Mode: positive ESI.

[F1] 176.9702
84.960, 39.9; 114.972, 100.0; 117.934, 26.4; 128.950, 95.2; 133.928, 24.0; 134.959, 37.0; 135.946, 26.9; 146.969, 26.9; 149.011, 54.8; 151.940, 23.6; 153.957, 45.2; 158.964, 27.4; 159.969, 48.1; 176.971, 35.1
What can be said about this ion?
Tentative composition CH7O6P2+. This scan alone may not settle the call. Much of the strong signal is not assigned to this ion. Elutes at 901 s.

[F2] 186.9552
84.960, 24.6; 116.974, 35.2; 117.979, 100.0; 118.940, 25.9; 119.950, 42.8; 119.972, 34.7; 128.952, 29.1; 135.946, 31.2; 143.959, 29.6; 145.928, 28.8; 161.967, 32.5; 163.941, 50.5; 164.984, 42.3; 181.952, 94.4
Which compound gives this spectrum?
Likely inorganic or metal-containing ion. Elutes at 900 s.

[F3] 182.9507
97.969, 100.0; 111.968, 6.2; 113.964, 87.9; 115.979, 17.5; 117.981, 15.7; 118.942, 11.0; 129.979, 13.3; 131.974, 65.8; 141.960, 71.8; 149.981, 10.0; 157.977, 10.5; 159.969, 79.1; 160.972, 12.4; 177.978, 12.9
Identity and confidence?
Likely inorganic or metal-containing ion. Elutes at 901 s.

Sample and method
Source: Mus musculus
Instrument: Bruker impact HD (Q-TOF)
Preparation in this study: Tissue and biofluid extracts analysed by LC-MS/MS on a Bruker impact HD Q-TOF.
Time: embryonic day 17.5
Title: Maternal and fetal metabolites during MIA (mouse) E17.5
